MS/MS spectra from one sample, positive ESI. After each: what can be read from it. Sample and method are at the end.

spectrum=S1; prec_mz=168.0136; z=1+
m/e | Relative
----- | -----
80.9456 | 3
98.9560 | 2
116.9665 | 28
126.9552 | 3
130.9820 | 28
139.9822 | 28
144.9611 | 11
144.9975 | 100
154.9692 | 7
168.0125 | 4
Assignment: Likely inorganic or metal-containing ion. Retention time: 4.3 min.

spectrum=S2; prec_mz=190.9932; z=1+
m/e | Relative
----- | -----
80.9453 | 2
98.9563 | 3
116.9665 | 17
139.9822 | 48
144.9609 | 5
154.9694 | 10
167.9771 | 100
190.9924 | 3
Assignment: Likely inorganic or metal-containing ion. Retention time: 4.3 min.

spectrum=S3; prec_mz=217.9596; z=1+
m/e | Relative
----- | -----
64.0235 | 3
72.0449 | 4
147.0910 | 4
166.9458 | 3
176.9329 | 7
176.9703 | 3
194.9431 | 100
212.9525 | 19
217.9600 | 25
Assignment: Likely inorganic or metal-containing ion. Retention time: 4.1 min.

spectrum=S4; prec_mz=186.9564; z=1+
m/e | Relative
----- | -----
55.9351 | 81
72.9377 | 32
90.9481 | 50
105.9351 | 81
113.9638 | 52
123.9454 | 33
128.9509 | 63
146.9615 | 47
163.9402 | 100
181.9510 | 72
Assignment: Likely inorganic or metal-containing ion. Retention time: 4.3 min.

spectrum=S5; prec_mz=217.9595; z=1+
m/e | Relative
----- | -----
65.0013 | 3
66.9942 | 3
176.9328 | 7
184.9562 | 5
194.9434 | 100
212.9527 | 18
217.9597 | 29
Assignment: Likely inorganic or metal-containing ion. Retention time: 4.3 min.

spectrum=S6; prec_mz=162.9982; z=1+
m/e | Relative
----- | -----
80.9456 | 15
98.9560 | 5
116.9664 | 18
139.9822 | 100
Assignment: Likely inorganic or metal-containing ion. Retention time: 4.2 min.

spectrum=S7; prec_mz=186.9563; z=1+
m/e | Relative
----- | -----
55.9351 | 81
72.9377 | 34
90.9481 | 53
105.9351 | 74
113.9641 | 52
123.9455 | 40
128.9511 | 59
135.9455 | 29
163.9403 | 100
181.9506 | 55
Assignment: Likely inorganic or metal-containing ion. Retention time: 4.1 min.

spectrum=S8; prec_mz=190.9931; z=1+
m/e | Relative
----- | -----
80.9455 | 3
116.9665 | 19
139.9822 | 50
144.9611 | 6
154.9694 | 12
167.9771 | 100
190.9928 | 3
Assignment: Likely inorganic or metal-containing ion. Retention time: 4.3 min.

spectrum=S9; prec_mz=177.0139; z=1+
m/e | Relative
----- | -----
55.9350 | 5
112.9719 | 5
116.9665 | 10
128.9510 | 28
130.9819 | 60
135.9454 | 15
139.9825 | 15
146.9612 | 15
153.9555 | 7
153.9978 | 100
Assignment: Likely inorganic or metal-containing ion. Retention time: 4.2 min.

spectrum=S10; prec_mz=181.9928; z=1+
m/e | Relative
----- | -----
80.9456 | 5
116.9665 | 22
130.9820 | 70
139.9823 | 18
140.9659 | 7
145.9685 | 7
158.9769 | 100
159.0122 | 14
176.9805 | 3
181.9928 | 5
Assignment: Likely inorganic or metal-containing ion. Retention time: 4.1 min.

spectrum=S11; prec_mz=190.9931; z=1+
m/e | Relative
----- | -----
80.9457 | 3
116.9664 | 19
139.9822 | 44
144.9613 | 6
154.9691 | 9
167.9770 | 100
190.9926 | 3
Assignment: Likely inorganic or metal-containing ion. Retention time: 4.2 min.

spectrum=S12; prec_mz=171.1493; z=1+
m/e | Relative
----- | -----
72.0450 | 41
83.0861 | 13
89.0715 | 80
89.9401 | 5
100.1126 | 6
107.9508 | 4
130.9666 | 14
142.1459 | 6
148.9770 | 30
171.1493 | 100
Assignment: Tentatively 3-Cyclohexyl-1,1-dimethylurea, CN(C)C(=O)NC1CCCCC1 (C9H18N2O, [M+H]+). Retention time: 4.3 min.
Annotated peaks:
171.1493 C9H19N2O+ (precursor)
100.1126 C6H14N+
89.0715 C3H9N2O+
83.0861 C6H11+
72.0450 C3H6NO+
Chance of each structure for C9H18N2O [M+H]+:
3-Cyclohexyl-1,1-dimethylurea, CN(C)C(=O)NC1CCCCC1 0.58
not listed 0.42

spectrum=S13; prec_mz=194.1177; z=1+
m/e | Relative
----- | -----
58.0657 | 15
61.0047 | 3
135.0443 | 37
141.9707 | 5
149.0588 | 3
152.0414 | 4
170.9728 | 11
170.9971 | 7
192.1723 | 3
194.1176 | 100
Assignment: Likely formula C11H15NO2 ([M+H]+, ion C11H16NO2+). A better scan would help confirm this. Retention time: 4.4 min.
Annotated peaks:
194.1176 C11H16NO2+ (precursor)
135.0443 C8H7O2+
58.0657 C3H8N+

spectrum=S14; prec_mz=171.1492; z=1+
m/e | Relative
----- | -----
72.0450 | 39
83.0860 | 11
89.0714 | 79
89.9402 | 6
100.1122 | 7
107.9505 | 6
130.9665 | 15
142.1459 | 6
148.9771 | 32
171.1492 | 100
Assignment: Tentatively 3-Cyclohexyl-1,1-dimethylurea, CN(C)C(=O)NC1CCCCC1 (C9H18N2O, [M+H]+). Retention time: 4.2 min.
Annotated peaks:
171.1492 C9H19N2O+ (precursor)
100.1122 C6H14N+
89.0714 C3H9N2O+
83.0860 C6H11+
72.0450 C3H6NO+
Chance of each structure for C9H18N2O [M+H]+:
3-Cyclohexyl-1,1-dimethylurea, CN(C)C(=O)NC1CCCCC1 0.59
not listed 0.41

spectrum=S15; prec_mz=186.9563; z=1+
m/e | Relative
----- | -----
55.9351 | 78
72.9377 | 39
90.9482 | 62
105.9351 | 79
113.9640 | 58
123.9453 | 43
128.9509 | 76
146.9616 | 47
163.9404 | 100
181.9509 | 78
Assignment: Likely inorganic or metal-containing ion. Retention time: 4.2 min.

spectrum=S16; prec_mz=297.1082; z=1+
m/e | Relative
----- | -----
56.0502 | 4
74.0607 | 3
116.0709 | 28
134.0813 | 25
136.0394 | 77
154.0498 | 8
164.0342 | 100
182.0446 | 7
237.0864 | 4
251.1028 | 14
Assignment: Likely COC(=O)C(NC(=O)c1cccc(NC=O)c1O)C(C)O (C13H16N2O6, [M+H]+). Retention time: 4.2 min.
Annotated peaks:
251.1028 C12H15N2O4+
182.0446 C8H8NO4+
164.0342 C8H6NO3+ (piece *C(=O)c1cccc(NC=O)c1O)
154.0498 C7H8NO3+
136.0394 C7H6NO2+ (piece *c1cccc(NC=O)c1O)
134.0813 C5H12NO3+ (piece *NC(C(=O)OC)C(C)O)
116.0709 C5H10NO2+
Chance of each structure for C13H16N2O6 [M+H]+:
COC(=O)C(NC(=O)c1cccc(NC=O)c1O)C(C)O 0.82
not listed 0.18

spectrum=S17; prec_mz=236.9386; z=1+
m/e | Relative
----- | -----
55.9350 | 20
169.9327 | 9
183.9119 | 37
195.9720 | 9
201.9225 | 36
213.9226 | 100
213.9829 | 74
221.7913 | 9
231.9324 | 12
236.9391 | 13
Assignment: Likely inorganic or metal-containing ion. Retention time: 4.3 min.

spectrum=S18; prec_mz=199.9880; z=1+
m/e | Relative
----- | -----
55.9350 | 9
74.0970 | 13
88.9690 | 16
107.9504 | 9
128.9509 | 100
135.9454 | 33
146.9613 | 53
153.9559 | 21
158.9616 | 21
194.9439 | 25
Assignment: Likely inorganic or metal-containing ion. Retention time: 4.1 min.

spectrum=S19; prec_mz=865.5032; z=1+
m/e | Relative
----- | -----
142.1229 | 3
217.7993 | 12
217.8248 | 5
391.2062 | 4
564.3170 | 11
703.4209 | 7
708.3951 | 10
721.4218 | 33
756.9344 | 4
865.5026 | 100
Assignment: Spiramycin, COC1C(O)CC(=O)OC(C)CC=CC=CC(OC2CCC(N(C)C)C(C)O2)C(C)CC(CC=O)C1OC1OC(C)C(OC2CC(C)(O)C(O)C(C)O2)C(N(C)C)C1O or a close isomer (C43H74N2O14, [M+Na]+). A better scan would help confirm this. Retention time: 4.1 min.
Annotated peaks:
865.5026 C43H74N2NaO14+ (precursor)
564.3170 C30H46NO9+
142.1229 C8H16NO+
Chance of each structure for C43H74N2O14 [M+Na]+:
Spiramycin, COC1C(O)CC(=O)OC(C)CC=CC=CC(OC2CCC(N(C)C)C(C)O2)C(C)CC(CC=O)C1OC1OC(C)C(OC2CC(C)(O)C(O)C(C)O2)C(N(C)C)C1O 0.34
not listed 0.66

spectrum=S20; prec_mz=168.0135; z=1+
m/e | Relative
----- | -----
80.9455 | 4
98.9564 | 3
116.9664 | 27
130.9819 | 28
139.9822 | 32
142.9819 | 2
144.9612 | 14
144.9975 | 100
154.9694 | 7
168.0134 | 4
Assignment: Likely inorganic or metal-containing ion. Retention time: 4.2 min.

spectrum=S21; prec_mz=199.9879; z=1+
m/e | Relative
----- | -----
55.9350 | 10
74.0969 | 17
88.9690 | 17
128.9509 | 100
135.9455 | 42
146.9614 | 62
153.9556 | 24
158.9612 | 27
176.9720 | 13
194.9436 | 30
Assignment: Likely inorganic or metal-containing ion. Retention time: 4.2 min.

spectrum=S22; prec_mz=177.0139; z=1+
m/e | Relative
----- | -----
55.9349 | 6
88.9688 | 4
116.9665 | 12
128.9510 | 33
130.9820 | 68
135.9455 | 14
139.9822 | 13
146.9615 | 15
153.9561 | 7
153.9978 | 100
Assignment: Likely inorganic or metal-containing ion. Retention time: 4.3 min.

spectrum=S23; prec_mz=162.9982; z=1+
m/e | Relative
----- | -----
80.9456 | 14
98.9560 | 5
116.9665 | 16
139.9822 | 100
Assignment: Likely inorganic or metal-containing ion. Retention time: 4.3 min.

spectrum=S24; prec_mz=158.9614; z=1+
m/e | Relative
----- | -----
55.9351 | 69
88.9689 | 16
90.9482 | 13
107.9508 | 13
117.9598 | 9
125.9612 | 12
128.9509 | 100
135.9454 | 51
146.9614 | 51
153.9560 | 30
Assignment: Likely inorganic or metal-containing ion. Retention time: 4.2 min.

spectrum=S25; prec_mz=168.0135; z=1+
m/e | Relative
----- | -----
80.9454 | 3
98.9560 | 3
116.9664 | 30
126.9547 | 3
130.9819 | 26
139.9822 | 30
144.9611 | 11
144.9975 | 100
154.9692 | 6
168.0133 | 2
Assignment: Likely inorganic or metal-containing ion. Retention time: 4.1 min.

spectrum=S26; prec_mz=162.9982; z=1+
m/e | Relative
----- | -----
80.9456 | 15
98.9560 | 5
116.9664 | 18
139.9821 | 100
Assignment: Likely inorganic or metal-containing ion. Retention time: 4.1 min.

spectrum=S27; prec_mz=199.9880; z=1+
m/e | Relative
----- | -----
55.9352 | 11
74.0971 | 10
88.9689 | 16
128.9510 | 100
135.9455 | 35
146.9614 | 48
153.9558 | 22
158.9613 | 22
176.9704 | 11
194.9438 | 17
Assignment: Likely inorganic or metal-containing ion. Retention time: 4.4 min.

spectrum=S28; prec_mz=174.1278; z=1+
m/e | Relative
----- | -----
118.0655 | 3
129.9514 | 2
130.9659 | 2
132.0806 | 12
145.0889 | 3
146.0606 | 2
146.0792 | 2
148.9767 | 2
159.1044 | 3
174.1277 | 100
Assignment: Likely 2,2,4-Trimethyl-1,2-dihydroquinoline, CC1=CC(C)(C)Nc2ccccc21 (C12H15N, [M+H]+). Retention time: 4.2 min.
Annotated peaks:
174.1277 C12H16N+ (precursor)
159.1044 C11H13N+•
145.0889 C10H11N+•
132.0806 C9H10N+
118.0655 C8H8N+
Chance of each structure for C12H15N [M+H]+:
2,2,4-Trimethyl-1,2-dihydroquinoline, CC1=CC(C)(C)Nc2ccccc21 0.88
not listed 0.12

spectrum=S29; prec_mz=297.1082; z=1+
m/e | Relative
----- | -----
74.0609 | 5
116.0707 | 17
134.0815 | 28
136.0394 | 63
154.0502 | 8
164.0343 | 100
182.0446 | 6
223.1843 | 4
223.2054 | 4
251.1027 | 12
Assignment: Likely COC(=O)C(NC(=O)c1cccc(NC=O)c1O)C(C)O (C13H16N2O6, [M+H]+). Retention time: 4.3 min.
Annotated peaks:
251.1027 C12H15N2O4+
182.0446 C8H8NO4+
164.0343 C8H6NO3+ (piece *C(=O)c1cccc(NC=O)c1O)
154.0502 C7H8NO3+
136.0394 C7H6NO2+ (piece *c1cccc(NC=O)c1O)
134.0815 C5H12NO3+ (piece *NC(C(=O)OC)C(C)O)
116.0707 C5H10NO2+
74.0609 C3H8NO+
Chance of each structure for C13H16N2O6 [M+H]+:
COC(=O)C(NC(=O)c1cccc(NC=O)c1O)C(C)O 0.82
not listed 0.18

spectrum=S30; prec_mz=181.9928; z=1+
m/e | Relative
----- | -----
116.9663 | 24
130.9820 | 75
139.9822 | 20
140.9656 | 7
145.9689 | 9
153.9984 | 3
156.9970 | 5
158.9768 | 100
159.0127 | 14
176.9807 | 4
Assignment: Likely inorganic or metal-containing ion. Retention time: 4.2 min.

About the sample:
MS platform: Q Exactive HF
Preparation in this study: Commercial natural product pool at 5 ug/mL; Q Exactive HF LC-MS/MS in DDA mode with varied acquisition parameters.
Method: DDA, NCE 30
Dose: 5 ug/mL
Material: commercial natural products pool
Data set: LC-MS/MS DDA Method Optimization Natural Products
Tags: Natural compounds, Parameters, DDA
